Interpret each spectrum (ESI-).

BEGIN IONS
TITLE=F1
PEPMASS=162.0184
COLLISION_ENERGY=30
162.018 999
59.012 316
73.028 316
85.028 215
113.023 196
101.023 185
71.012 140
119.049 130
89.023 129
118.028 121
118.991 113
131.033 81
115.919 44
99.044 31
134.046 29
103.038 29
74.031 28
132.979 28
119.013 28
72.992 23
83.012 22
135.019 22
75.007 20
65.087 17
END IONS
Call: Losses from the precursor: CO2 to 118.028. Retention time: 41 s.

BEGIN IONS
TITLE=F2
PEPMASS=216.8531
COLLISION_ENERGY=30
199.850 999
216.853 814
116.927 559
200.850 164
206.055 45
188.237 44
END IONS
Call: Reads as inorganic or metal-containing ion. Retention time: 41 s.

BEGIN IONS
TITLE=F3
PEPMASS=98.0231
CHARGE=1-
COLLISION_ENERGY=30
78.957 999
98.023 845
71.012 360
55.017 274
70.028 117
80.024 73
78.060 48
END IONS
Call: Ion formula probably C4H4NO2-. Retention time: 42 s.

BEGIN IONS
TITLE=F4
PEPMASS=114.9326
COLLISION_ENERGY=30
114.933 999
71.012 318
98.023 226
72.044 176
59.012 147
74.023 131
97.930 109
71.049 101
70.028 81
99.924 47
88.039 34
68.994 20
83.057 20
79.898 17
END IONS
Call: Unassigned. The spectrum may be mixed. Retention time: 49 s.

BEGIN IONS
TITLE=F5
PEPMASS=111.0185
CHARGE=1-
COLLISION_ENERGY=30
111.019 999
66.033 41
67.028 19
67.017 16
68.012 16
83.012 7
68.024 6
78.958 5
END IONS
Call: C4H3N2O2-; most likely C4H4N2O2 as [M-H]-. No structure assigned. Retention time: 55 s.

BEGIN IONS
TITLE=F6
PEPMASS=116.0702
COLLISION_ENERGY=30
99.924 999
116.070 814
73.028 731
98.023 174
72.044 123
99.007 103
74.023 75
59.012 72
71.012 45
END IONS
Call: C5H10NO2-; most likely C5H11NO2 as [M-H]-. No structure assigned. The spectrum may be mixed. Retention time: 56 s.

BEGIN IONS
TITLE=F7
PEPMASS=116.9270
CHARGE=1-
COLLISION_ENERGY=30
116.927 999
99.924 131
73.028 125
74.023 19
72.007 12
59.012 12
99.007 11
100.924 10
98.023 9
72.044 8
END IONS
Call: Not annotated. Retention time: 56 s.

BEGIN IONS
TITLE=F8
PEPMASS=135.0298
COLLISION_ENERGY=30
135.030 999 C5H3N4O- (precursor)
92.024 380 C4H2N3- (HNCO lost)
92.049 20
END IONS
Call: Composition C5H3N4O-; not identified further. A better scan would help confirm this. The spectrum may be mixed. Retention time: 57 s.

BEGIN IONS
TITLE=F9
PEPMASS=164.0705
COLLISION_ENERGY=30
75.007 999
147.044 890 C9H7O2- (NH3 lost)
164.071 735 C9H10NO2- (precursor)
147.029 291
121.028 266 C7H5O2- (C2H5N lost)
129.018 266
72.007 255 C2H2NO2- (C7H8 lost)
120.044 132 C7H6NO- (C2H4O lost)
119.049 125 C8H7O- (CH3NO lost)
85.028 114 C4H5O2- (C5H5N lost)
59.012 107 C2H3O2- (C7H7N lost)
89.023 89
57.033 43 C3H5O- (C6H5NO lost)
148.047 43
96.968 41
93.033 40 C6H5O- (C3H5NO lost)
END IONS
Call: Composition C9H10NO2-; not identified further. Retention time: 57 s.

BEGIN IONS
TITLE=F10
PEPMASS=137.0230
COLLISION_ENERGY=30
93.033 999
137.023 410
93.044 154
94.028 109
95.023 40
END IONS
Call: Formula candidates: C7H5O3- (score 0.87, explains 35%). The first would be C7H6O3 as [M-H]-. Losses from the precursor: CO2 to 93.033. The spectrum may be mixed. Retention time: 57 s.

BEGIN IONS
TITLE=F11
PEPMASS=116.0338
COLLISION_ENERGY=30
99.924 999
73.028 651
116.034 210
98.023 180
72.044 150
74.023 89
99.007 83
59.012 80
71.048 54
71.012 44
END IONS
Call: C4H6NO3-; most likely C4H7NO3 as [M-H]-. No structure assigned. The spectrum may be mixed. Retention time: 57 s.

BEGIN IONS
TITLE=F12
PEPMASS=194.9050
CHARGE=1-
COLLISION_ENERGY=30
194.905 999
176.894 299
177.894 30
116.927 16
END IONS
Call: Reads as inorganic or metal-containing ion. Retention time: 58 s.

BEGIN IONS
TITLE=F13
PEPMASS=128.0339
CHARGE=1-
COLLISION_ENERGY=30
128.034 999 C5H6NO3- (precursor)
85.028 47 C4H5O2- (HNCO lost)
82.028 28 C4H4NO- (CH2O2 lost)
84.044 17 C4H6NO- (CO2 lost)
101.023 15 C4H5O3- (HCN lost)
END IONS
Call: Composition C5H6NO3-; not identified further. A better scan would help confirm this. Retention time: 58 s.

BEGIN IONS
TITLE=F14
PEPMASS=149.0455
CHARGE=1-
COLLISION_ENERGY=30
149.046 999 C6H5N4O- (precursor)
134.022 85
121.028 39
120.065 28
59.012 12
71.012 11
70.028 6
86.023 6
106.039 6 C5H4N3- (HNCO lost)
120.953 6
140.046 5
END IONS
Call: Ion formula probably C6H5N4O-. A better scan would help confirm this. Retention time: 58 s.

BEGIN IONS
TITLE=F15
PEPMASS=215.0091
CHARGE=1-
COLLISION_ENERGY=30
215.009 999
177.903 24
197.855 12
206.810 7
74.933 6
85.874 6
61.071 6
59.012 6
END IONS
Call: Reads as inorganic or metal-containing ion. Retention time: 58 s.

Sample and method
Organism: Mus musculus
Mass spectrometer: Thermo Q Exactive Orbitrap
Treatment: unilateral ischemia-reperfusion (UIR)
Method: negative mode
Time: day 21 after surgery
Material: kidney
Strain: C57BL/6
Sample: surgery: UIR
Title: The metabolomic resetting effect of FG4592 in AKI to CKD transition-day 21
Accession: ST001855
